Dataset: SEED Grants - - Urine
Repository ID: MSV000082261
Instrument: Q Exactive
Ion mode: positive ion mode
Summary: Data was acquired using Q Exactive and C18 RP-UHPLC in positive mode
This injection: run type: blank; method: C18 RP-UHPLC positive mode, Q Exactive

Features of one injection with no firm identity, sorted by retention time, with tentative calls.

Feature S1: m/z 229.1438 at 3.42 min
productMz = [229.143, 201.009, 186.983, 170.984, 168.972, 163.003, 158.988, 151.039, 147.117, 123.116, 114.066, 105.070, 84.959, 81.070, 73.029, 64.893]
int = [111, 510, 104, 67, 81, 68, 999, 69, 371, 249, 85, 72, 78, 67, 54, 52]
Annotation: Best ion formula, uncertain: C12H21O4+. A better scan would help confirm this. Much of the strong signal is not assigned to this ion.

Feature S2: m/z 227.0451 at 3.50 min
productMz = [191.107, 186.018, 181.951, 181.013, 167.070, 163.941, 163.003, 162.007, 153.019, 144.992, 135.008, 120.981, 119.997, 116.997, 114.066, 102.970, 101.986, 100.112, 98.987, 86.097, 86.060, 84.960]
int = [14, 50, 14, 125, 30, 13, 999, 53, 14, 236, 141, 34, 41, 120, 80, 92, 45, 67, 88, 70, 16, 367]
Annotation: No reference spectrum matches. No formula scored well.

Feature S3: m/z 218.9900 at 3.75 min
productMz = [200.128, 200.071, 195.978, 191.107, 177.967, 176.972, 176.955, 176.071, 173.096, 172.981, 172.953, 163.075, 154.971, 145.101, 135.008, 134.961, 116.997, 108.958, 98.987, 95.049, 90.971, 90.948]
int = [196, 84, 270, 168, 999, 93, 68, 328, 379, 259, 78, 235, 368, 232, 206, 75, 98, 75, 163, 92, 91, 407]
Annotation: Reads as inorganic or metal-containing ion.

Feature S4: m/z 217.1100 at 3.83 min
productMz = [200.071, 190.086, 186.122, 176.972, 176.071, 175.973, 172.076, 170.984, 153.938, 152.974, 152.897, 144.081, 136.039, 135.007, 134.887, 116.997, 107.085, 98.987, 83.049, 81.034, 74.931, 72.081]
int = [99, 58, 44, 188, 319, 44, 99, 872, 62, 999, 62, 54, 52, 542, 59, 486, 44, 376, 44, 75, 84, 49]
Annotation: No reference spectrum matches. No formula scored well. Low-mass fragments fit 144.081 C10H10N+, 81.034 C5H5O+.

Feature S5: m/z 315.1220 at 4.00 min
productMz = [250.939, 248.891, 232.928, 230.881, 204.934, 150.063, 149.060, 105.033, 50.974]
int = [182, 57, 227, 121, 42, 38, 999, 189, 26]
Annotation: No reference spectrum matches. Formula candidates: C18H19O5+ (score 0.61, explains 41%). Top candidate: [M+H]+ of C18H18O5. If C18H19O5+: assigned ions: 149.060 C9H9O2+, 105.033 C7H5O+.

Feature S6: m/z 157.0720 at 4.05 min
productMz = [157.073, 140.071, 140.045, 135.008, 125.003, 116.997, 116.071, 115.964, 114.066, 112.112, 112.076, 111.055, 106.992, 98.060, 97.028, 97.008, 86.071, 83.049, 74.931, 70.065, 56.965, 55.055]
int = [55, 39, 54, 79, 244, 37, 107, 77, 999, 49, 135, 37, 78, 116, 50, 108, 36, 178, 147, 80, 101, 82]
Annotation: C5H9N4O2+; most likely C5H8N4O2 as [M+H]+. No structure assigned.

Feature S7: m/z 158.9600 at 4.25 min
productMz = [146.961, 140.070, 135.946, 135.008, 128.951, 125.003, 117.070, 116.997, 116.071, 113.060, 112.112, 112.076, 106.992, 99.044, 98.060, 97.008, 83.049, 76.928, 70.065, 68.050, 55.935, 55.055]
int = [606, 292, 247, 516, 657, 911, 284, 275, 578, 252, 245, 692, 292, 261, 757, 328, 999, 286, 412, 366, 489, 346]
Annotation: Reads as inorganic or metal-containing ion. A better scan would help confirm this.

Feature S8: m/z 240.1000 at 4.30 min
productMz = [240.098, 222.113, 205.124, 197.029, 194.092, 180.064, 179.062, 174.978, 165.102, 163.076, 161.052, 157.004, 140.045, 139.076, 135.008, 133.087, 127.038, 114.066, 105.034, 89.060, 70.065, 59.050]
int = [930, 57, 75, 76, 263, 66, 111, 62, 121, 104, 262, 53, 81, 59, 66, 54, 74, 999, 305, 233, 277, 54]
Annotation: C10H14N3O4+; most likely C10H13N3O4 as [M+H]+. No structure assigned.
Fragment ions: 240.098: precursor | 194.092: C9H12N3O2+ loss of CH2O2 | 165.102: C9H13N2O+ loss of CHNO3 | 140.045: C5H6N3O2+ | 139.076: C8H11O2+ | 127.038: C6H7O3+ | 114.066: C4H8N3O+ | 105.034: C7H5O+ | 89.060: C4H9O2+ | 70.065: C4H8N+ | 59.050: C3H7O+

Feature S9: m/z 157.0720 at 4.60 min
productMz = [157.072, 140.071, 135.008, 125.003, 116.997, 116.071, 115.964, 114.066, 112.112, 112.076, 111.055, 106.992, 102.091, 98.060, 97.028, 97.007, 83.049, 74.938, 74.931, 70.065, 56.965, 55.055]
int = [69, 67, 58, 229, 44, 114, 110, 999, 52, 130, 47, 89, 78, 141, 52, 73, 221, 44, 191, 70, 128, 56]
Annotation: C5H9N4O2+; most likely C5H8N4O2 as [M+H]+. No structure assigned.

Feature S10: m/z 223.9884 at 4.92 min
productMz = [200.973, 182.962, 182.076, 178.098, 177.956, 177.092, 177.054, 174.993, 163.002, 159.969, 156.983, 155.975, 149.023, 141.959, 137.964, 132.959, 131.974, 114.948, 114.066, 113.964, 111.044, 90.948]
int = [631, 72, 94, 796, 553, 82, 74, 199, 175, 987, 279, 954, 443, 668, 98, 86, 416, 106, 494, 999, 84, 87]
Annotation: Reads as inorganic or metal-containing ion.

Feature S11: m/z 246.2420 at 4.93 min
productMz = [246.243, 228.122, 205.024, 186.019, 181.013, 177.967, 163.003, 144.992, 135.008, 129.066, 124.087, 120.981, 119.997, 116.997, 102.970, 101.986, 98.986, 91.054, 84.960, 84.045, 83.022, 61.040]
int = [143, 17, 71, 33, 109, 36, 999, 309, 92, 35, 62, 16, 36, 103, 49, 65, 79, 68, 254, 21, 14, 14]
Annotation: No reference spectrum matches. No formula scored well.

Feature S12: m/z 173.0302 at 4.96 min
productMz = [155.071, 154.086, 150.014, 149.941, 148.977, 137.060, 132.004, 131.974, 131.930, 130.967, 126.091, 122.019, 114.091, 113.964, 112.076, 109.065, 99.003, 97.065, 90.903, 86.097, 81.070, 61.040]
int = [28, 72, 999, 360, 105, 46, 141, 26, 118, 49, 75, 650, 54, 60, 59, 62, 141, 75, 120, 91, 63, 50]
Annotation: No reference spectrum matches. No formula scored well.

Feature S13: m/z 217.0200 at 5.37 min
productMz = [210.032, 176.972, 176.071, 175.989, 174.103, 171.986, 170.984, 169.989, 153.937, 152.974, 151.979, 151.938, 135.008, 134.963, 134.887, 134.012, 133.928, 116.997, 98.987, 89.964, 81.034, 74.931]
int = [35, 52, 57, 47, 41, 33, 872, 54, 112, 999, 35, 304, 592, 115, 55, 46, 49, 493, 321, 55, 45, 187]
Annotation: Reads as inorganic or metal-containing ion.

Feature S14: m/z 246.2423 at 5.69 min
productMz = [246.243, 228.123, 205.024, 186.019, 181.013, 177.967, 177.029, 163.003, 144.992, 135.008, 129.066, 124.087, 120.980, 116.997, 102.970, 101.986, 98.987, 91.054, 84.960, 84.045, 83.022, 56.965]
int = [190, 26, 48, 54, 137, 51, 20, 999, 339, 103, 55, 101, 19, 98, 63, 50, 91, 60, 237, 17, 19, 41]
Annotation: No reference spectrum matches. No formula scored well.

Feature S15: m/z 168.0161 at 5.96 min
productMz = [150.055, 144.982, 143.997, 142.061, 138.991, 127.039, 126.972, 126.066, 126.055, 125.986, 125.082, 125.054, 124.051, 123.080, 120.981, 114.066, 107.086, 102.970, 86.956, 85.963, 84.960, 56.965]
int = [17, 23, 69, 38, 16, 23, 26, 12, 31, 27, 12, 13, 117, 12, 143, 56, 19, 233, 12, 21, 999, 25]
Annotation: Reads as inorganic or metal-containing ion.

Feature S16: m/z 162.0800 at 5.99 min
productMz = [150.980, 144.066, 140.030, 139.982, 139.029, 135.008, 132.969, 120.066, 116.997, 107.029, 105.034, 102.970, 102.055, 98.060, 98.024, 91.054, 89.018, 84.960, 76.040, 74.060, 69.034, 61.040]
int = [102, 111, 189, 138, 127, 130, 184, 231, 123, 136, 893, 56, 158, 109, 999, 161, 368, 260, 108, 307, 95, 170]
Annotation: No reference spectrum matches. No formula scored well. Low-mass fragments fit 91.054 C7H7+. Commonly read as 91.054 (benzyl or tropylium), though other structures fit.

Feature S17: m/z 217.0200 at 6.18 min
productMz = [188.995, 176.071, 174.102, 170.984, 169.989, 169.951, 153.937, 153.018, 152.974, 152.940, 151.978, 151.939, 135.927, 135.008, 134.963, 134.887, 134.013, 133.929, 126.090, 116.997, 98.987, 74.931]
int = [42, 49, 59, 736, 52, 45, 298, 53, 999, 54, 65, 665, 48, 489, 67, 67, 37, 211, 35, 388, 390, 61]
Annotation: Reads as inorganic or metal-containing ion.

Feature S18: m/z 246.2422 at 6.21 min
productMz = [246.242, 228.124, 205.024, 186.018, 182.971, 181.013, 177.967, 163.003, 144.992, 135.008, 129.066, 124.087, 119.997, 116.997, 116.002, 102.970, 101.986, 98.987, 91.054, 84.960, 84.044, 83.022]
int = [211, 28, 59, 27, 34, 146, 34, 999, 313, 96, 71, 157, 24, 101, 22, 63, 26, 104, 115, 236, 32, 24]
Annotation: Best ion formula, uncertain: C14H32NO2+. The call may need more than this one scan. Much of the strong signal is not assigned to this ion.

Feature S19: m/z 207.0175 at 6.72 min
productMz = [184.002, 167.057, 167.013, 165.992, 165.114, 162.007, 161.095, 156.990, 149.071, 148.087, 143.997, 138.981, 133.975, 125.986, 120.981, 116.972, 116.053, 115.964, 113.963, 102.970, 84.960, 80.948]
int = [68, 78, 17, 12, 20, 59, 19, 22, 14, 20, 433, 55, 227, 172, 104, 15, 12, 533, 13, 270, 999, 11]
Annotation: Reads as inorganic or metal-containing ion.

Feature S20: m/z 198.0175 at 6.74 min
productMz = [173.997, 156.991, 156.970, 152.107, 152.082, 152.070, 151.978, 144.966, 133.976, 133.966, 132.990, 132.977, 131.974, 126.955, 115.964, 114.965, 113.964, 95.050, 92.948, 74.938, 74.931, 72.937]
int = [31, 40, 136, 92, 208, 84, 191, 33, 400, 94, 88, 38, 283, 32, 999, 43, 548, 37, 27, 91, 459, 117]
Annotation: Reads as inorganic or metal-containing ion.

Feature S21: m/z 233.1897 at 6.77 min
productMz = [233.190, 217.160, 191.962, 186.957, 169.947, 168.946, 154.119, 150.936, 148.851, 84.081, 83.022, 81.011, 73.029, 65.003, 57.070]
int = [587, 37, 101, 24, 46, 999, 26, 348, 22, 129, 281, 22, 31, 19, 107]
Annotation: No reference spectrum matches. No formula scored well. Low-mass fragments fit 57.070 C4H9+.

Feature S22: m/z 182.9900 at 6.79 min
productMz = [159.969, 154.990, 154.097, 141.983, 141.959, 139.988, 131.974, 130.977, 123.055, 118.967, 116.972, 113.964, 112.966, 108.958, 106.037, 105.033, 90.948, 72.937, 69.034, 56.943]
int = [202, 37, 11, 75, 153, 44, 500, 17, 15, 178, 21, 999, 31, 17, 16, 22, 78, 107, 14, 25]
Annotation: Reads as inorganic or metal-containing ion.
